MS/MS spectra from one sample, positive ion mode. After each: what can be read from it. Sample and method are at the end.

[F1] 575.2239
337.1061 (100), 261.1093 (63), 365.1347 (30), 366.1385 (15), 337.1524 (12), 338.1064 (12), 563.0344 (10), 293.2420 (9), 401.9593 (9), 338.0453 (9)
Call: Ranked ion formulas (unconfirmed): C28H35N2O11+ (80% of fragment height). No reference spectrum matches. RT 0.9 min.

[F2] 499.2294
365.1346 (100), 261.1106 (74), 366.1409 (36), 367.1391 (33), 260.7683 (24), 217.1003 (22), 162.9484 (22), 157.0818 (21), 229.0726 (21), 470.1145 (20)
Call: Ion formula probably C26H36NaO8+. This ion alone may not settle the call. RT 1.2 min.

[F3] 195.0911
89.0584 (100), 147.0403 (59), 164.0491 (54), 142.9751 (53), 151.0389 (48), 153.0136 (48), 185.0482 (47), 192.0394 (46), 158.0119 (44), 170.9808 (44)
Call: Losses from the precursor: CH5N to 164.0491. No formula scored well. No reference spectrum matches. RT 2.4 min.

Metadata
Organism or sample type: Homo sapiens
Acquired on: maXis (Bruker Daltonics maXis series)
Preparation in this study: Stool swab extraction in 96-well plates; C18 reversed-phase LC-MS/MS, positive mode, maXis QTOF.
Sample: material: human stool
Data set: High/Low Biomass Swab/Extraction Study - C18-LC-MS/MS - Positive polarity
